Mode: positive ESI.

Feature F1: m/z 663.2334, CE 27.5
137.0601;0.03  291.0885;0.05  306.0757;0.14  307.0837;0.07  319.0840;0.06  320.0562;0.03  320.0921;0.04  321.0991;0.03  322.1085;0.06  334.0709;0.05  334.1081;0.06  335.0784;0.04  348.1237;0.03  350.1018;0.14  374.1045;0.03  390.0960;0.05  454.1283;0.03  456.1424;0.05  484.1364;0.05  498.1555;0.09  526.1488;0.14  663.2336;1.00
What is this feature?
Low-mass fragments fit 137.0601 C8H9O2+.

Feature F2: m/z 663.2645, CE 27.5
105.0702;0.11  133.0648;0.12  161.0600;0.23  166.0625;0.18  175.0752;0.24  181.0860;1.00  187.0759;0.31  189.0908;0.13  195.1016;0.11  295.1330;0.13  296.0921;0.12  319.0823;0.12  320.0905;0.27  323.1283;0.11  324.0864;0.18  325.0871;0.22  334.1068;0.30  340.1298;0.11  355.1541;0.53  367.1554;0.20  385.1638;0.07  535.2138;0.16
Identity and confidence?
Likely formula C33H42O14 ([M+H]+, ion C33H43O14+). Confidence 0.72.
Possible structures for C33H42O14 [M+H]+ (probability): Woorenoside III, C=C(CCO)C(=O)OCC1OC(OCC=Cc2cc(OC)c3c(c2)C(CO)C(c2cc(OC)c(OC)c(OC)c2)O3)C(O)C(O)C1O: 18% | other: 82%
Fragment ions: 105.0702 C8H9+ | 133.0648 C9H9O+ | 161.0600 C10H9O2+ | 166.0625 C9H10O3+• | 175.0752 C11H11O2+ | 181.0860 C10H13O3+ | 187.0759 C12H11O2+ | 189.0908 C12H13O2+ | 195.1016 C11H15O3+ | 295.1330 C19H19O3+ | 319.0823 C16H15O7+ | 320.0905 C16H16O7+• | 323.1283 C20H19O4+ | 325.0871 C22H13O3+ | 340.1298 C20H20O5+• | 355.1541 C21H23O5+ | 367.1554 C22H23O5+ | 385.1638 C22H25O6+

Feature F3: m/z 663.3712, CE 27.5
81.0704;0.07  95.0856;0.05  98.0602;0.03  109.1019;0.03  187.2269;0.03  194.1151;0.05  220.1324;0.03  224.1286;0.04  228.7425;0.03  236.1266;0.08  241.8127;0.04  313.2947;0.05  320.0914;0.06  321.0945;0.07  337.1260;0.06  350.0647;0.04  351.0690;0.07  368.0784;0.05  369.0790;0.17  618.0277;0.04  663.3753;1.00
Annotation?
Low-mass fragments fit 109.1019 C8H13+, 98.0602 C5H8NO+, 95.0856 C7H11+, 81.0704 C6H9+.

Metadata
Study organism: Coptis chinensis
Instrument: Q Exactive
Study: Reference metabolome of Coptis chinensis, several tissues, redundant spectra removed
